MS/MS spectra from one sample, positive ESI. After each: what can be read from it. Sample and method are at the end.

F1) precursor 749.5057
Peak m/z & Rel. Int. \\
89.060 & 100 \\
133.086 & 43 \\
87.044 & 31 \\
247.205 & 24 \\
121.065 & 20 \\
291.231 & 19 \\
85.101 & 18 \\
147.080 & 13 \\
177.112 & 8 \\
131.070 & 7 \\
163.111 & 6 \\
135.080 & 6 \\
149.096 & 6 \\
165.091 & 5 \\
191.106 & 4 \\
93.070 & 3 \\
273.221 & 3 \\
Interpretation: Tentatively CCCCCCCCCc1ccc(OCCOCCOCCOCCOCCOCCOCCOCCOCCOCCOCCOCCO)cc1 or a related isomer (C39H72O13, [M+H]+). RT = 379 s.
Chance of each structure for C39H72O13 [M+H]+: 38% CCCCCCCCCc1ccc(OCCOCCOCCOCCOCCOCCOCCOCCOCCOCCOCCOCCO)cc1 | 62% not listed

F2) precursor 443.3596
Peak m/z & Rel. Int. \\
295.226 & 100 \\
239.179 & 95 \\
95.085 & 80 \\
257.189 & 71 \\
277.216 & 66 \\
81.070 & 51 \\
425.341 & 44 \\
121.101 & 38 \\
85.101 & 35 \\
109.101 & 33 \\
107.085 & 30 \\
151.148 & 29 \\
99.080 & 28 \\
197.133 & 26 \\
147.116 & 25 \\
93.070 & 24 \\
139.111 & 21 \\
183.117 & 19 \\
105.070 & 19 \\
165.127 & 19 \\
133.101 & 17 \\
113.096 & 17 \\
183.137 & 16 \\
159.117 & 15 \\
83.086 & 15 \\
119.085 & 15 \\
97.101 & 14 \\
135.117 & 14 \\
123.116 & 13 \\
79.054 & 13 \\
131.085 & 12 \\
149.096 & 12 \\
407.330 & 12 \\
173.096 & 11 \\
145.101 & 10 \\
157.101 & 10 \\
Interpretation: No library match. Formula: undetermined. Small ions: 121.101 C9H13+, 95.085 C7H11+, 81.070 C6H9+. RT = 433 s

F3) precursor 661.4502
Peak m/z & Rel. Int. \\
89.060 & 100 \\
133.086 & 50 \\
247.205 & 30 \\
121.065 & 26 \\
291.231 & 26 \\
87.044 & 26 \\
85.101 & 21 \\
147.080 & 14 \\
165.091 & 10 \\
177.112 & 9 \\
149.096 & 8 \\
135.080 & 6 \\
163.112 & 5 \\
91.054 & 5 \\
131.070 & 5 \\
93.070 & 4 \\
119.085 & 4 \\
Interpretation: Tentatively CCCCCCCCCc1ccc(OCCOCCOCCOCCOCCOCCOCCOCCOCCOCCO)cc1 or a related isomer (C35H64O11, [M+H]+). Class: Phenol ethers. RT = 380 s.
Chance of each structure for C35H64O11 [M+H]+: 28% CCCCCCCCCc1ccc(OCCOCCOCCOCCOCCOCCOCCOCCOCCOCCO)cc1 | 7% CC(C)C(C)CC(C)(C)c1ccc(OCCOCCOCCOCCOCCOCCOCCOCCOCCOCCO)cc1 | 3% CCCCCCC(C)(C)c1ccc(OCCOCCOCCOCCOCCOCCOCCOCCOCCOCCO)cc1 | 3% CCC(C)CCC(CC)c1ccc(OCCOCCOCCOCCOCCOCCOCCOCCOCCOCCO)cc1 | 3% CC(C)CCCCCCc1ccc(OCCOCCOCCOCCOCCOCCOCCOCCOCCOCCO)cc1 | 56% not listed

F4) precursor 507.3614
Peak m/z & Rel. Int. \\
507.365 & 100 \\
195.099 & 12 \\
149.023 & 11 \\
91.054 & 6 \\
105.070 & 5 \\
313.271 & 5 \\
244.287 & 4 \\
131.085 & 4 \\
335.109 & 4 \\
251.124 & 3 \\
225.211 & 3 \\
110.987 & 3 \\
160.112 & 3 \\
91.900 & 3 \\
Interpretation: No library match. Formula: undetermined. Small ions: 131.085 C10H11+, 105.070 C8H9+, 91.054 C7H7+. Commonly read as 91.054 (benzyl or tropylium), though other structures fit. RT = 488 s

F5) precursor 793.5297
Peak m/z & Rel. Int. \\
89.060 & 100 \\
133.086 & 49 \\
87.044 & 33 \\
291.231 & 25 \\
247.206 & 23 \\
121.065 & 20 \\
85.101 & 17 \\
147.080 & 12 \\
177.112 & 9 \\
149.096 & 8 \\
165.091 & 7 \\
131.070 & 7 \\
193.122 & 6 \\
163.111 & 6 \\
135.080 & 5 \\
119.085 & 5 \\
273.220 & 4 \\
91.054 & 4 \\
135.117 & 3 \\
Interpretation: Tentatively CCCCCCCCCc1ccc(OCCOCCOCCOCCOCCOCCOCCOCCOCCOCCOCCOCCOCCO)cc1 or a related isomer (C41H76O14, [M+H]+). Class: Phenol ethers. RT = 379 s.
Chance of each structure for C41H76O14 [M+H]+: 31% CCCCCCCCCc1ccc(OCCOCCOCCOCCOCCOCCOCCOCCOCCOCCOCCOCCOCCO)cc1 | 5% CCC(C)CCC(CC)c1ccc(OCCOCCOCCOCCOCCOCCOCCOCCOCCOCCOCCOCCOCCO)cc1 | 3% CCCCCCC(C)(C)c1ccc(OCCOCCOCCOCCOCCOCCOCCOCCOCCOCCOCCOCCOCCO)cc1 | 61% not listed

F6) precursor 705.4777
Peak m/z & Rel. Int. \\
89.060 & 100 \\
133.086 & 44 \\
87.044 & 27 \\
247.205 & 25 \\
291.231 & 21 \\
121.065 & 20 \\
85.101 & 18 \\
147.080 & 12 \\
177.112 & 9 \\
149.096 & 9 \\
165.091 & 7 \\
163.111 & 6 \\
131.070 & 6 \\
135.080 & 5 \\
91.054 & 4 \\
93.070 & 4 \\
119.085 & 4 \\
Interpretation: Tentatively CCCCCCCCCc1ccc(OCCOCCOCCOCCOCCOCCOCCOCCOCCOCCOCCO)cc1 or a related isomer (C37H68O12, [M+H]+). Class: Phenol ethers. RT = 380 s.
Chance of each structure for C37H68O12 [M+H]+: 38% CCCCCCCCCc1ccc(OCCOCCOCCOCCOCCOCCOCCOCCOCCOCCOCCO)cc1 | 4% CCCCCCC(C)(C)c1ccc(OCCOCCOCCOCCOCCOCCOCCOCCOCCOCCOCCO)cc1 | 3% CCC(C)CCC(CC)c1ccc(OCCOCCOCCOCCOCCOCCOCCOCCOCCOCCOCCO)cc1 | 55% not listed

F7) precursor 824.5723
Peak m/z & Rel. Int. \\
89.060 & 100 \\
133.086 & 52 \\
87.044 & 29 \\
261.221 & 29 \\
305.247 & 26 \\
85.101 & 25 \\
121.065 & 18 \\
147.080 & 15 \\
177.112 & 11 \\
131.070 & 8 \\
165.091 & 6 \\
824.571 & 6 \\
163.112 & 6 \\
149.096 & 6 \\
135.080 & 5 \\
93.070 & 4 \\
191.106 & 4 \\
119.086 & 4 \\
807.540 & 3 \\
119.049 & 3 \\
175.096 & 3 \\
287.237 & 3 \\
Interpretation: Likely formula C42H78O14 ([M+NH4]+, ion C42H82NO14+). RT = 391 s.
Chance of each structure for C42H78O14 [M+NH4]+: 13% CCCCCCCCCCc1ccc(OCCOCCOCCOCCOCCOCCOCCOCCOCCOCCOCCOCCOCCO)cc1 (in silico) | 87% not listed

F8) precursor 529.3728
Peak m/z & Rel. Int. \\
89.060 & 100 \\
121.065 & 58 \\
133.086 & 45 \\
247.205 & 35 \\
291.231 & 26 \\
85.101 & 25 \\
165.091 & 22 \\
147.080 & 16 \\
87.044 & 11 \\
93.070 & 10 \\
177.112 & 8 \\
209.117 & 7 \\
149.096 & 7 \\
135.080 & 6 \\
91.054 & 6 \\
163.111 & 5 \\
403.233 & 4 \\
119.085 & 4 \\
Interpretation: Likely formula C29H52O8 ([M+H]+, ion C29H53O8+). RT = 384 s.
Chance of each structure for C29H52O8 [M+H]+: 22% CCCCCCCCCc1ccc(OCCOCCOCCOCCOCCOCCOCCO)cc1 | 15% CCCCCCC(C)(C)c1ccc(OCCOCCOCCOCCOCCOCCOCCO)cc1 | 63% not listed

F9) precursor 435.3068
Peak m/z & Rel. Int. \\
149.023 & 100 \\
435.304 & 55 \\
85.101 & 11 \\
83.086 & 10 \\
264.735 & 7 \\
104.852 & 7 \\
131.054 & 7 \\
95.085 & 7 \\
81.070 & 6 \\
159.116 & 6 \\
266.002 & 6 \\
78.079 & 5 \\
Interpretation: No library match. Ranked ion formulas (unconfirmed): C24H44NaO5+ (59% of fragment height). Small ions: 95.085 C7H11+, 85.101 C6H13+, 83.086 C6H11+. RT = 451 s

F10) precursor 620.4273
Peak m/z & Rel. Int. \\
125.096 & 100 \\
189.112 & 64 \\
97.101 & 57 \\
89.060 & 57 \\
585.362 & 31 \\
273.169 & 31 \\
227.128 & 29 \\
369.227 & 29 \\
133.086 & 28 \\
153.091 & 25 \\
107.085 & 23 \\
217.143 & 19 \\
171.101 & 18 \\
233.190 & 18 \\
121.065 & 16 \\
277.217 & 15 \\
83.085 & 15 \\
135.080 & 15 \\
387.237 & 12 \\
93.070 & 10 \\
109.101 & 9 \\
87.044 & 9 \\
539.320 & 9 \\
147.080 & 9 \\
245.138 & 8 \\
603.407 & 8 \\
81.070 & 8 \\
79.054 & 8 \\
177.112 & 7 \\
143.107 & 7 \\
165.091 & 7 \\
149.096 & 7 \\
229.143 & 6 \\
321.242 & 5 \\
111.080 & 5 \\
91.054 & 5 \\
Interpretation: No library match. Ranked ion formulas (unconfirmed): C32H63NO8P+ (95% of fragment height). The first would be C32H62NO8P as [M+H]+. Small ions: 133.086 C6H13O3+, 97.101 C7H13+, 89.060 C4H9O2+. Commonly read as 133.086 (polyethylene glycol unit), 89.060 (polyethylene glycol unit), though other structures fit. RT = 366 s

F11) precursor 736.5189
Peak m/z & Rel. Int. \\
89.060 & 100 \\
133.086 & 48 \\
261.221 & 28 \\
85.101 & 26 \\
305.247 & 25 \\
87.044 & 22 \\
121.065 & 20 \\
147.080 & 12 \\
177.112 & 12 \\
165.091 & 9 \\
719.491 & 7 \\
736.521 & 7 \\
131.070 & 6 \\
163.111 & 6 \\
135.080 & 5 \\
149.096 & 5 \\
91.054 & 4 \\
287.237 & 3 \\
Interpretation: Likely formula C38H70O12 ([M+NH4]+, ion C38H74NO12+). Class: Phenol ethers. RT = 390 s.
Chance of each structure for C38H70O12 [M+NH4]+: 12% CCCCCCCCCCc1ccc(OCCOCCOCCOCCOCCOCCOCCOCCOCCOCCOCCO)cc1 (in silico) | 88% not listed

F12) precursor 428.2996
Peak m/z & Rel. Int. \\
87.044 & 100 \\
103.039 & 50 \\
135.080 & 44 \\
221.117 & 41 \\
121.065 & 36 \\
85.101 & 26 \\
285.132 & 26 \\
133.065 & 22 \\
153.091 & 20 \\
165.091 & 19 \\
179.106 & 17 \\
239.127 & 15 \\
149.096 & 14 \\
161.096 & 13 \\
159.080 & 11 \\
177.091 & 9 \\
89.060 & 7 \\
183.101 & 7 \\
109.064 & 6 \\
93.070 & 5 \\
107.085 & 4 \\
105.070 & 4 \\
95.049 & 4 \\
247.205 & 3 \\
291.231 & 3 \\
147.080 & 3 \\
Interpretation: Tentatively 2-[2-[2-[2-(4-nonylphenoxy)ethoxy]ethoxy]ethoxy]acetic acid, CCCCCCCCCc1ccc(OCCOCCOCCOCC(=O)O)cc1 or a related isomer (C23H38O6, [M+NH4]+). RT = 386 s.
Chance of each structure for C23H38O6 [M+NH4]+: 11% 2-[2-[2-[2-(4-nonylphenoxy)ethoxy]ethoxy]ethoxy]acetic acid, CCCCCCCCCc1ccc(OCCOCCOCCOCC(=O)O)cc1 | 8% CCC(C)CCC(CC)c1ccc(OCCOCCOCCOCC(=O)O)cc1 | 81% not listed

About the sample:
Species named by the depositors: Homo sapiens
Mass spectrometer: Q Exactive
Preparation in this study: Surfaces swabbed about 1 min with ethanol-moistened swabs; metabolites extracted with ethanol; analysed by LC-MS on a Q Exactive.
Material: surface swab
Setting: house
Extract: ethanol
Project: Homechem LCMS data
Keywords: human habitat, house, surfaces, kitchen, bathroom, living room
